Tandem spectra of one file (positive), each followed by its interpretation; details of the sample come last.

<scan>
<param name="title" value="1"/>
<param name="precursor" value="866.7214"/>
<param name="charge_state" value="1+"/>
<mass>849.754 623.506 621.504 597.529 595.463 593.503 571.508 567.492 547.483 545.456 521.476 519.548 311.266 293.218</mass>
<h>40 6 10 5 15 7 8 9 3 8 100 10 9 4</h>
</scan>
Ion formula C55H96NO6+; adduct and structure open. Retention time: 1586 s.

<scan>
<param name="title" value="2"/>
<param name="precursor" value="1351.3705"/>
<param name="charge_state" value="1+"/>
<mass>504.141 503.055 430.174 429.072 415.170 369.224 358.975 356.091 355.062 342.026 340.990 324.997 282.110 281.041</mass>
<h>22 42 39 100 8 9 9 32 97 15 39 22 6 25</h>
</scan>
Reads as siloxane background ion. A better scan would help confirm this. Estimated probability 0.93. Retention time: 1591 s.

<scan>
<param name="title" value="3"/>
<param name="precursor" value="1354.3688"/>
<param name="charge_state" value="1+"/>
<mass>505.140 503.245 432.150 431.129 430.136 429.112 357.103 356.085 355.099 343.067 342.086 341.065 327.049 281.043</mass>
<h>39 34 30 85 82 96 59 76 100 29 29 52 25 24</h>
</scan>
Reads as siloxane background ion. A better scan would help confirm this. Estimated probability 0.93. Retention time: 1591 s.

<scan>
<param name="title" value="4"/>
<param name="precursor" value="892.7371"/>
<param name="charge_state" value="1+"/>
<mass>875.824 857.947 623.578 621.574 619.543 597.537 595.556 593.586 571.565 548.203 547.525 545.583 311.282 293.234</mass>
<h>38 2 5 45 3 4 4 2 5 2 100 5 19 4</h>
<label>"" "" "" "" "" "" "" "" "C36H75O4+" "" "C40H67+" "" "" ""</label>
</scan>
C57H98NO6+; most likely C57H94O6 as [M+NH4]+. No structure assigned. Likely class: Glycerolipids. A better scan would help confirm this. Estimated probability 0.93. Retention time: 1595 s.

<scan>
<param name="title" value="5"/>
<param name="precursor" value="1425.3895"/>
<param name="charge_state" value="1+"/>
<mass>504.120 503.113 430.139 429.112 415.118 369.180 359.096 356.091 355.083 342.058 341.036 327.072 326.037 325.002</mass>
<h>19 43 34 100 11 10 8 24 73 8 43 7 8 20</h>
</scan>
Reads as siloxane background ion. A better scan would help confirm this. Estimated probability 0.93. Retention time: 1606 s.

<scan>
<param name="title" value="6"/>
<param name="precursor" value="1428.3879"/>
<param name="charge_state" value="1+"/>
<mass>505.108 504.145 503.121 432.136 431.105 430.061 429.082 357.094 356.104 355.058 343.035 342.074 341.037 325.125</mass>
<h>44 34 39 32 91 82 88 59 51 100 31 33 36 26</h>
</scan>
Reads as siloxane background ion. A better scan would help confirm this. Estimated probability 0.93. Retention time: 1607 s.

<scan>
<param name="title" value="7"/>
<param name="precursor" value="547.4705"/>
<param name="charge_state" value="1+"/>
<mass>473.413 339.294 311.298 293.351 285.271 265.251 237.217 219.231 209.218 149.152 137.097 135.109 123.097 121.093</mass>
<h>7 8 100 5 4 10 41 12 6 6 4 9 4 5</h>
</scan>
Ion formula probably C35H63O4+. A better scan would help confirm this. Much of the strong signal is not assigned to this ion. Retention time: 1610 s.

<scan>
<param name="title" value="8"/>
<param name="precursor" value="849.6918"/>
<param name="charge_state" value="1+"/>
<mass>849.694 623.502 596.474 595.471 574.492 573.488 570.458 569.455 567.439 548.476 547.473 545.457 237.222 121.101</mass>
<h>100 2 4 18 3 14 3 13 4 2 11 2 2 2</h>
<label>"C53H94NaO6+ (precursor)" "" "" "" "" "C37H65O4+" "" "" "" "" "C35H63O4+" "C35H61O4+" "C16H29O+" "C9H13+"</label>
</scan>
Ion formula probably C53H94NaO6+. Retention time: 1614 s.

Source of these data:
Organism or sample type: Homo sapiens
Acquired on: LTQ Orbitrap Velos
Study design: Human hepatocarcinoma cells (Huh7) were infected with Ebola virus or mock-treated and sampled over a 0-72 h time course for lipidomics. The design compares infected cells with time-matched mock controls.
Sample metadata: material: hepatocarcinoma cell line cells; method: lipidomics LC-MS/MS positive mode, LTQ Orbitrap Velos; treatment: mock infection (no virus); time: 48 h; extract: chloroform/methanol lipid phase (MPLEx)
Dataset: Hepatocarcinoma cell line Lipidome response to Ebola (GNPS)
